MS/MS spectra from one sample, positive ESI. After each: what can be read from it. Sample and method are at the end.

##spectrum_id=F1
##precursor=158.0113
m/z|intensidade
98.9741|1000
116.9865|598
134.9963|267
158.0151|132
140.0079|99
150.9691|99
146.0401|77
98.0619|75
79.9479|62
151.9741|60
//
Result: Likely calcium adduct ion: CaC4H8NO3+. It comes off at 0.3 min.

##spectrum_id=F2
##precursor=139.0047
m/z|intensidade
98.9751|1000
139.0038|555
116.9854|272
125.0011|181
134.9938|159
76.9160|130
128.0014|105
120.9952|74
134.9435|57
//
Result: Formula candidates: C6H4ClN2+ (40% of fragment height). If right, neutral C6H3ClN2, [M+H]+. It comes off at 0.9 min.

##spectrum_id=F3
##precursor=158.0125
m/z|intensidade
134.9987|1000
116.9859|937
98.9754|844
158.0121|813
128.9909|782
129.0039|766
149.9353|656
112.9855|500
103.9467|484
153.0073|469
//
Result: Not annotated. It comes off at 6.3 min.

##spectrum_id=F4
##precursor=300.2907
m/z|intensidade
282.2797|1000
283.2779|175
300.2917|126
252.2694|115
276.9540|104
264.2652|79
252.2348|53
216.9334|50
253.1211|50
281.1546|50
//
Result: Ion C18H38NO2+, likely [M+H]+ of C18H37NO2; structure open. It comes off at 7.9 min.
Fragment ions: 300.2917 = C18H38NO2+ precursor; 282.2797 = C18H36NO+ (loss of H2O); 252.2694 = C17H34N+ (loss of CH4O2)

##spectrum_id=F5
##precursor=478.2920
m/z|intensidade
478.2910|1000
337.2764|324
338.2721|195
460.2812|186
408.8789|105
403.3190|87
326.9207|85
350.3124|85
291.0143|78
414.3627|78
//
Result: Best ion formula, uncertain: C23H45NO7P+. It comes off at 8.2 min.

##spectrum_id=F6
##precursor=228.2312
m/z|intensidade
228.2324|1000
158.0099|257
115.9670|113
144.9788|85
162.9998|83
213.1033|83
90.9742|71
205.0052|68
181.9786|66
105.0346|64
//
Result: Unknown. It comes off at 9.1 min.

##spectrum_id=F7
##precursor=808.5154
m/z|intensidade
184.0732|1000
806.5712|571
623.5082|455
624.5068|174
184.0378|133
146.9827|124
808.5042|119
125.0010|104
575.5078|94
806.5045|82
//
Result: Ion C44H75NO10P+, likely [M+H]+ of C44H74NO10P; structure open. Class: Glycerophospholipids. It comes off at 10.2 min.
Fragment ions: 808.5042 = C44H75NO10P+ precursor; 184.0732 = C5H15NO4P+; 184.0378 = C11H6NO2+; 146.9827 = C4H4O4P+

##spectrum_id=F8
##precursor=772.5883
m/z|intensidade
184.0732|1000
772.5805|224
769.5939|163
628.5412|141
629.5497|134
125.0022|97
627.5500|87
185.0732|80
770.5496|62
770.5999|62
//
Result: Ion C43H83NO8P+, likely [M+H]+ of C43H82NO8P; structure open. Class: Glycerophospholipids. It comes off at 11.4 min.
Fragment ions: 772.5805 = C43H83NO8P+ precursor; 629.5497 = C41H73O4+ (loss of C2H10NO4P); 628.5412 = C37H75NO4P+ (loss of C6H8O4); 184.0732 = C5H15NO4P+

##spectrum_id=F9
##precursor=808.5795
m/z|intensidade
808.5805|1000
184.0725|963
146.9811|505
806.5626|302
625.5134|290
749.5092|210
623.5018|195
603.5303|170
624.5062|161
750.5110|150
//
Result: Ion C46H83NO8P+, likely [M+H]+ of C46H82NO8P; structure open. Class: Glycerophospholipids. It comes off at 13.0 min.
Fragment ions: 808.5805 = C46H83NO8P+ precursor; 750.5110 = C43H75O8P+•; 749.5092 = C43H74O8P+ (loss of C3H9N); 603.5303 = C39H71O4+; 184.0725 = C5H15NO4P+

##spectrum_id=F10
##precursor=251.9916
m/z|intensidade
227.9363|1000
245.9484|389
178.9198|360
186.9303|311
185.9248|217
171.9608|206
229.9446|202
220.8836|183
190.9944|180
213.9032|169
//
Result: Unknown. It comes off at 14.4 min.

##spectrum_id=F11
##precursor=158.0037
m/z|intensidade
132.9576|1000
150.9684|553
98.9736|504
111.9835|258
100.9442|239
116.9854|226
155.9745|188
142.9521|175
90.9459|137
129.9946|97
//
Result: Likely inorganic or metal-containing ion. It comes off at 15.0 min.

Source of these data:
Acquired on: maXis
Run type: pooled QC
Dataset: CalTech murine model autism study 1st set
